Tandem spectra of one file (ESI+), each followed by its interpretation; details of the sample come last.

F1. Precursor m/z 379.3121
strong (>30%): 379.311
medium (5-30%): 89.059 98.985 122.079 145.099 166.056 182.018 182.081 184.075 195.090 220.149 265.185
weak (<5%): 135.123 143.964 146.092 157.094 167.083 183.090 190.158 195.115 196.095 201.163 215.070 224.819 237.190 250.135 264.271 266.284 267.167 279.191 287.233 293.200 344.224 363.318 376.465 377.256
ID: Small ions: 89.059 C4H9O2+. Commonly read as 89.059 (polyethylene glycol unit), though other structures fit. Retention time: 8.0 min.

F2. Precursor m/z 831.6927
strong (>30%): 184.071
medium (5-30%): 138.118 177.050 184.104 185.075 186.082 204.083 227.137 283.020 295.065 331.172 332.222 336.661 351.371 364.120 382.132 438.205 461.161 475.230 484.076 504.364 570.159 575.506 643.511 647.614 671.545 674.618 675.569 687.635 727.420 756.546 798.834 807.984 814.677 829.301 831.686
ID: A weak lead: SM 42:1;O3, C47H95N2O7P, [M+H]+. Retention time: 7.1 min.
Peak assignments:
- 227.137 C11H19N2O3+
- 332.222 C20H30NO3+
- 351.371 C23H47N2+
- 643.511 C36H72N2O5P+
- 671.545 C38H76N2O5P+
- 674.618 C40H85NO4P+
- 675.569 C39H80O6P+
- 831.686 C47H96N2O7P+ (precursor)

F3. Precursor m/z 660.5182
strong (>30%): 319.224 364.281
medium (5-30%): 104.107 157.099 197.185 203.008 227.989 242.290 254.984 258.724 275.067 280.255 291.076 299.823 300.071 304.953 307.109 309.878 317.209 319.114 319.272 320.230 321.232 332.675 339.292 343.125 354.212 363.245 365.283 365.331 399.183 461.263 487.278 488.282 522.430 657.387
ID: Best ion formula, uncertain: C40H70NO6+. Retention time: 7.4 min.
Peak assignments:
- 104.107 C5H14NO+
- 317.209 C20H29O3+
- 319.114 C17H19O6+
- 319.224 C20H31O3+

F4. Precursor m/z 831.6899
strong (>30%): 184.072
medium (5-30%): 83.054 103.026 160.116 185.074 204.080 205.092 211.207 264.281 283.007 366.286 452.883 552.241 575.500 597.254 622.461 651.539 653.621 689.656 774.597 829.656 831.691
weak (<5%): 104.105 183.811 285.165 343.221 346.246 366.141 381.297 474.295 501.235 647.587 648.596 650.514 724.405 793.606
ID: Best ion formula, uncertain: C47H96N2O7P+. A better scan would help confirm this. Retention time: 7.7 min.
Peak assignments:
- 204.080 C15H10N+
- 650.514 C35H73NO7P+
- 651.539 C35H76N2O6P+
- 831.691 C47H96N2O7P+ (precursor)

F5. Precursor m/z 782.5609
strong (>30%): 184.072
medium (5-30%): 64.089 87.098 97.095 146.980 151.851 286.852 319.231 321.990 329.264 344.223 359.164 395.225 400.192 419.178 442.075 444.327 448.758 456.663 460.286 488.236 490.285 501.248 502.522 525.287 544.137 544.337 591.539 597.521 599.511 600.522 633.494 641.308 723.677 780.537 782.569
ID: Best ion formula, uncertain: C42H82NNaO8P+. Another ion of the same compound would help confirm this. Retention time: 6.9 min.

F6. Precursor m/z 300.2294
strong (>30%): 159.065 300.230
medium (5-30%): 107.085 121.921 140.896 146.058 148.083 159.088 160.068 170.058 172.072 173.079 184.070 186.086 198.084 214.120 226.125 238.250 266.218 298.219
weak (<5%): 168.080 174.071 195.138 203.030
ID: Best ion formula, uncertain: C20H30NO+. A better scan would help confirm this. Retention time: 7.1 min.

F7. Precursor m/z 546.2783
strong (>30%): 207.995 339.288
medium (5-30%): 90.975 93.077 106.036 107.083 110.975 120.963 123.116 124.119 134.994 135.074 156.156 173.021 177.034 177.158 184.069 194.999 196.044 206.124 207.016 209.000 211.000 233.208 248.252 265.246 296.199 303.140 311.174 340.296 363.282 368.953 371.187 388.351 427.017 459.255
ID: Best ion formula, uncertain: C24H46NNaO9P+. A better scan would help confirm this. Retention time: 6.6 min.

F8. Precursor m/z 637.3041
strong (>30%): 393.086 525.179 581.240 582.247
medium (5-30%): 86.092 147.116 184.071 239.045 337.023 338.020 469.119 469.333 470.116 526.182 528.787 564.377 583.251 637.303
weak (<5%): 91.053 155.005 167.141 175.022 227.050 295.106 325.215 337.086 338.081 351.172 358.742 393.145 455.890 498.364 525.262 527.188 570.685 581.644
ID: Best ion formula, uncertain: C33H51O8P2+. Retention time: 8.6 min.
Peak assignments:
- 91.053 C7H7+
- 147.116 C11H15+
- 167.141 C11H19O+
- 337.086 C23H13O3+
- 351.172 C19H28O4P+
- 393.086 C15H23O8P2+
- 469.119 C21H27O8P2+
- 525.179 C25H35O8P2+
- 581.240 C29H43O8P2+ (loss of C4H8)
- 637.303 C33H51O8P2+ (precursor)
Candidates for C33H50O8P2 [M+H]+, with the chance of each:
- CC(C)(C)c1ccc(OP2(=O)OCC3(CO2)COP(=O)(Oc2ccc(C(C)(C)C)cc2C(C)(C)C)OC3)c(C(C)(C)C)c1: 47%
- something else: 53%

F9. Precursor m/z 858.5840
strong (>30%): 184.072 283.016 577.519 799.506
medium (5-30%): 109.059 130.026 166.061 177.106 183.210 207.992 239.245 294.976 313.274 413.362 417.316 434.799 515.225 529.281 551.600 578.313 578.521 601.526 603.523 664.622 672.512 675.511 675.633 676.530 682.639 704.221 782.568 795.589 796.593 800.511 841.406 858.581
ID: Best ion formula, uncertain: C46H85NO11P+. Retention time: 8.5 min.
Peak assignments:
- 130.026 CH9NO4P+
- 166.061 C5H13NO3P+
- 183.210 C13H27+
- 313.274 C19H37O3+
- 413.362 C25H49O4+
- 577.519 C37H69O4+
- 578.521 C33H73NO4P+
- 664.622 C42H82NO4+
- 675.511 C41H72O5P+
- 782.568 C44H81NO8P+ (loss of C2H4O3)
- 799.506 C43H76O11P+ (loss of C3H9N)
- 858.581 C46H85NO11P+ (precursor)

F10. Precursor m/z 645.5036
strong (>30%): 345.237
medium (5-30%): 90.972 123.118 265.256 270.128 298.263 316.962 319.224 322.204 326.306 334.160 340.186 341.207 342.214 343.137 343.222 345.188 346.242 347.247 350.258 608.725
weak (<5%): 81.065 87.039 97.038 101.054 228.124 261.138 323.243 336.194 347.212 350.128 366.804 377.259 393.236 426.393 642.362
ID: Formula candidates: C35H69N2O8+, score 0.10. Retention time: 7.6 min.

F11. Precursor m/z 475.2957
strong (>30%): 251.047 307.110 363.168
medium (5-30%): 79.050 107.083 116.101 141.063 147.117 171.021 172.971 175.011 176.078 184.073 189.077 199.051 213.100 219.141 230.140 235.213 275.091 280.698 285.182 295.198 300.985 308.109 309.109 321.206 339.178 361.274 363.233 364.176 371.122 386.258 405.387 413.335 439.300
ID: Best ion formula, uncertain: C28H44O4P+. Likely class: Organic phosphoric acids and derivatives. Retention time: 8.3 min.
Peak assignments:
- 147.117 C11H15+
- 199.051 C9H12O3P+
- 307.110 C16H20O4P+
- 363.168 C20H28O4P+
Candidates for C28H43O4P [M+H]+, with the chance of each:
- CC(C)(C)CC(C)(C)c1ccc(OP(=O)(O)Oc2ccc(C(C)(C)CC(C)(C)C)cc2)cc1: 31%
- bis(4-tert-butylphenyl) 2-ethylhexyl phosphate, CCCCC(CC)COP(=O)(Oc1ccc(C(C)(C)C)cc1)Oc1ccc(C(C)(C)C)cc1: 5%
- bis(2,4-ditert-butylphenyl) hydrogen phosphate, CC(C)(C)c1ccc(OP(=O)(O)Oc2ccc(C(C)(C)C)cc2C(C)(C)C)c(C(C)(C)C)c1: 5%
- bis(4-octylphenyl) hydrogen phosphate, CCCCCCCCc1ccc(OP(=O)(O)Oc2ccc(CCCCCCCC)cc2)cc1: 3%
- something else: 56%

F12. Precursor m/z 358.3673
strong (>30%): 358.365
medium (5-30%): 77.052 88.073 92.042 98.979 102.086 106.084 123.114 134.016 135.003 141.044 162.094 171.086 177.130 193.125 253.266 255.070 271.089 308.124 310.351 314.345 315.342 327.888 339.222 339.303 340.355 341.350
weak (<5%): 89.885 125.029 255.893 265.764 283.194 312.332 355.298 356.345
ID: Best ion formula, uncertain: C22H48NO2+. Retention time: 7.6 min.

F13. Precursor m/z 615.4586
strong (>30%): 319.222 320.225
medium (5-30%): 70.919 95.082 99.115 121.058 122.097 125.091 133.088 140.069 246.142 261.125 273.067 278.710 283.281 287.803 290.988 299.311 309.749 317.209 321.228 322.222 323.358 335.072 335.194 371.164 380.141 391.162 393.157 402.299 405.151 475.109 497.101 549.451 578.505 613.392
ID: Best ion formula, uncertain: C36H64NaO6+. A better scan would help confirm this. Retention time: 7.5 min.
Peak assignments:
- 99.115 C7H15+
- 319.222 C18H32NaO3+

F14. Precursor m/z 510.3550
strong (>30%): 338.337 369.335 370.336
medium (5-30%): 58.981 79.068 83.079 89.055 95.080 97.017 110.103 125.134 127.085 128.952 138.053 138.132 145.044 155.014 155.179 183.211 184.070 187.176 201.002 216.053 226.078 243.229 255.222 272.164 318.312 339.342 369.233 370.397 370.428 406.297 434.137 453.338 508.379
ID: Best ion formula, uncertain: C25H53NO7P+. Retention time: 8.1 min.

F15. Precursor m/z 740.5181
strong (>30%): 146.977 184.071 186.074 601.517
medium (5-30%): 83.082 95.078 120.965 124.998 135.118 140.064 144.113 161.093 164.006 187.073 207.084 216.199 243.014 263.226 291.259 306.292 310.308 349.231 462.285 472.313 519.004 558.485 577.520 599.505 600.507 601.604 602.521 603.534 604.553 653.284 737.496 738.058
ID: Best ion formula, uncertain: C41H75NO8P+. Retention time: 8.2 min.

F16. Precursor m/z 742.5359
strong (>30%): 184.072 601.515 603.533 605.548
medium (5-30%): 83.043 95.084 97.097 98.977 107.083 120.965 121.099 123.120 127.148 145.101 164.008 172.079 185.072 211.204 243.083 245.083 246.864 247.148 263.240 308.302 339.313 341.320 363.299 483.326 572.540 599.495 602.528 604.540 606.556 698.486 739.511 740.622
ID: Best ion formula, uncertain: C41H77NO8P+. Likely class: Glycerophospholipids. Retention time: 8.0 min.
Peak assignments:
- 121.099 C9H13+
- 127.148 C9H19+
- 145.101 C11H13+
- 211.204 C14H27O+
- 247.148 C19H19+
- 341.320 C25H41+
- 363.299 C20H44O3P+
- 483.326 C27H48O5P+
- 572.540 C38H70NO2+
- 601.515 C39H69O4+
- 602.528 C35H73NO4P+
- 603.533 C39H71O4+
- 605.548 C39H73O4+

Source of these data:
Species named by the depositors: Homo sapiens
Acquired on: maXis
Study design: Cultured microbial communities from cystic fibrosis sputum were grown in tubes and sectioned along an oxygen gradient. Tubes were treated with antibiotics (tobramycin) or left untreated, and sections were profiled by LC-MS.
Preparation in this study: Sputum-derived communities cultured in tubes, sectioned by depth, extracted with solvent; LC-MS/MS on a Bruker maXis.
Run details: treatment: untreated; material: sputum culture section
Study: 3D WinCF Tubes
Repository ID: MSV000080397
